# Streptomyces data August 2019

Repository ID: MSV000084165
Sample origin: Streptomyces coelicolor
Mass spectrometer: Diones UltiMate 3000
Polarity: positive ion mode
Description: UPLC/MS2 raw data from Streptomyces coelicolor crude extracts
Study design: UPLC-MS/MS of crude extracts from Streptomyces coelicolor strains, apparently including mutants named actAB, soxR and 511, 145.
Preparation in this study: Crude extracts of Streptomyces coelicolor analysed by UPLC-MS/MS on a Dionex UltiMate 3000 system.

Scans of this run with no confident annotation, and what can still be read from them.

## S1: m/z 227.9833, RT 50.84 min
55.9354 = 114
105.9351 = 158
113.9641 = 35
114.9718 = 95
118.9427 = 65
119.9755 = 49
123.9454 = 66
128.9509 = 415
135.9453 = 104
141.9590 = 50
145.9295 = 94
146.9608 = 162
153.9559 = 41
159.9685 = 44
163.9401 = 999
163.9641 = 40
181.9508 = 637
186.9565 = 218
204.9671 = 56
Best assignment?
Reads as inorganic or metal-containing ion. Confidence 0.80.

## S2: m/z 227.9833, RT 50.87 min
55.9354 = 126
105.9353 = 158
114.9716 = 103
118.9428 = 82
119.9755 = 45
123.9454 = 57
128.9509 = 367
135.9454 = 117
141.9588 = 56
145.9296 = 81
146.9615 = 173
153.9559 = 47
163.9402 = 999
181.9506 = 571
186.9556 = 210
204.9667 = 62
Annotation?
Reads as inorganic or metal-containing ion. Confidence 0.80.

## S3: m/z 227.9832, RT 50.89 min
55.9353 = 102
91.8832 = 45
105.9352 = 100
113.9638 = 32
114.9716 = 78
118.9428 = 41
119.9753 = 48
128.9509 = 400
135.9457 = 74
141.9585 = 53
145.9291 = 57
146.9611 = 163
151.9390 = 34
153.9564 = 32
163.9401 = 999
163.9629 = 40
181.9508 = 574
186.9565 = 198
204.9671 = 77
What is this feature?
Reads as inorganic or metal-containing ion. Confidence 0.80.

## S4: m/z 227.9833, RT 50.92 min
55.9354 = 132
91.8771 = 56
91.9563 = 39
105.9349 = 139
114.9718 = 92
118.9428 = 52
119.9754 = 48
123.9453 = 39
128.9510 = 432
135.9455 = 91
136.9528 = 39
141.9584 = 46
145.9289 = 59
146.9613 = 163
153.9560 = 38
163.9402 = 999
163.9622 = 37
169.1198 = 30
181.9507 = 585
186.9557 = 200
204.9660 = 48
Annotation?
Reads as inorganic or metal-containing ion. Confidence 0.80.

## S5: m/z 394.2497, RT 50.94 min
78.8747 = 54
89.8615 = 41
162.0661 = 165 (C8H8N3O+)
376.2387 = 73 (C24H30N3O+ loss of H2O)
377.2222 = 156 (C24H29N2O2+ loss of NH3)
394.2488 = 999 (C24H32N3O2+ (precursor))
What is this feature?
Composition C24H32N3O2+; not identified further. A better scan would help confirm this. Confidence 0.96.

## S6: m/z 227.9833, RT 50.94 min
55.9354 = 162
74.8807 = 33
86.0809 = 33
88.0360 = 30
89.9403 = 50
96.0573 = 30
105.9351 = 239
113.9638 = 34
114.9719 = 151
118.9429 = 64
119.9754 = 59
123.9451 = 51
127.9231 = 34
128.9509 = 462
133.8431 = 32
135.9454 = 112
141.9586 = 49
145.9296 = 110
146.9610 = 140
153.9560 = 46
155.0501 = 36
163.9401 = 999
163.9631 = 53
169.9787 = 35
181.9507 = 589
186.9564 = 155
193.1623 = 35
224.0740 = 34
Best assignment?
Reads as inorganic or metal-containing ion. Confidence 0.80.

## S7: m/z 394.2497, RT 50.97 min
73.9248 = 40
127.9299 = 37
162.0663 = 124 (C8H8N3O+)
214.1634 = 47
326.3779 = 44
342.8019 = 41
370.9877 = 44
377.2221 = 148 (C24H29N2O2+ loss of NH3)
394.2486 = 999 (C24H32N3O2+ (precursor))
Identity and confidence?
Composition C24H32N3O2+; not identified further. A better scan would help confirm this. Confidence 0.96.

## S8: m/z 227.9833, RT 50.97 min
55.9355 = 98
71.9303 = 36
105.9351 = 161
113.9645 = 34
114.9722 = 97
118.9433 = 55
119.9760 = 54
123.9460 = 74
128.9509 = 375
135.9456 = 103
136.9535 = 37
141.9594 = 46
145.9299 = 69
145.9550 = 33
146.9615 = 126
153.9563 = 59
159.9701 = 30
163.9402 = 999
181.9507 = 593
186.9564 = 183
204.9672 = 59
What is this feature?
Reads as inorganic or metal-containing ion. Confidence 0.80.

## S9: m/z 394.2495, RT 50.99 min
72.0078 = 28 (C2H2NO2+)
85.9533 = 29
134.8492 = 29
162.0661 = 160 (C8H8N3O+)
168.8994 = 35
242.1208 = 32
284.0949 = 31
376.2386 = 52 (C24H30N3O+ loss of H2O)
377.2215 = 134 (C24H29N2O2+ loss of NH3)
394.2487 = 999 (C24H32N3O2+ (precursor))
Best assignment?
Ion formula probably C24H32N3O2+. Confidence 0.77.

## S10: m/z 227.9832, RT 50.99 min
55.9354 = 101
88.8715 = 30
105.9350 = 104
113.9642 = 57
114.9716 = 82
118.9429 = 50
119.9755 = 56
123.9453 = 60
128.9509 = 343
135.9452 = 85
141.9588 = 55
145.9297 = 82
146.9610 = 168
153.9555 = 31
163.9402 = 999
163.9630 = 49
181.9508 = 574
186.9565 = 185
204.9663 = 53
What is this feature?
Reads as inorganic or metal-containing ion. Confidence 0.80.

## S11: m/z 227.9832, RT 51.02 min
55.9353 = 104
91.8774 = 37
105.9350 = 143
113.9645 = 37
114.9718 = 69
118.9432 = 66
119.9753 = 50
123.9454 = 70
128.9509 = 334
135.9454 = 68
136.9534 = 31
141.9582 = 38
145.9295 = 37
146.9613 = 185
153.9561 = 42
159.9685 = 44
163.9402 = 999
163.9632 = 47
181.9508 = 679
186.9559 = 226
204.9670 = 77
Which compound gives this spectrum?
Reads as inorganic or metal-containing ion. Confidence 0.80.

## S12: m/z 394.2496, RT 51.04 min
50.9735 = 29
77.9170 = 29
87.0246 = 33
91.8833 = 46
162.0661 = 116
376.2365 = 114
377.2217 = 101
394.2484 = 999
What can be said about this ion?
Ion formula probably C24H32N3O2+. A better scan would help confirm this.

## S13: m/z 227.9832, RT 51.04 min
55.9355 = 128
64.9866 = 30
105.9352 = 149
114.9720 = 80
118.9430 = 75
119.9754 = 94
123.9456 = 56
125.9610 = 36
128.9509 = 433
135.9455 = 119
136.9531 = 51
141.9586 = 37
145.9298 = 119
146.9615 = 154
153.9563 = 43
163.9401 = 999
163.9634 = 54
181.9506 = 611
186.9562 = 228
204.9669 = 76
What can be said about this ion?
Reads as inorganic or metal-containing ion. Confidence 0.80.

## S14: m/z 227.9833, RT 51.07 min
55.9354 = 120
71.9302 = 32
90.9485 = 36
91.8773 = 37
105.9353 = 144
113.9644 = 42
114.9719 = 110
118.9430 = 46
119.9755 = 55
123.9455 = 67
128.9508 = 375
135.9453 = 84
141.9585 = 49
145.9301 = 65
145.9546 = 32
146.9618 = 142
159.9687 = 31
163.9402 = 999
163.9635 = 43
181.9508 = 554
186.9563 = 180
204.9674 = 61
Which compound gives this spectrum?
Reads as inorganic or metal-containing ion. Confidence 0.80.

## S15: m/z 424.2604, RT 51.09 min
78.9942 = 62
83.0776 = 61
177.0667 = 109 (C9H9N2O2+)
221.2306 = 69
331.2393 = 343 (C20H31N2O2+ loss of C5H3NO)
357.2173 = 999 (C21H29N2O3+ loss of C4H5N)
392.2334 = 193 (C24H30N3O2+ loss of CH4O)
406.2401 = 76
424.2600 = 459 (C25H34N3O3+ (precursor))
Which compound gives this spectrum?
Ion formula probably C25H34N3O3+. Confidence 0.82.

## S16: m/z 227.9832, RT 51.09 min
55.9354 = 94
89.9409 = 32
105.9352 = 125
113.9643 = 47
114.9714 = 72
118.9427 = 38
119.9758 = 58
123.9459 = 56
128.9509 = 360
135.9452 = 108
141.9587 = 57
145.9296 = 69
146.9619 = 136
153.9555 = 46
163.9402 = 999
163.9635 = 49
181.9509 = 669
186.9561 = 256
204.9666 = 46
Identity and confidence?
Reads as inorganic or metal-containing ion. Confidence 0.80.
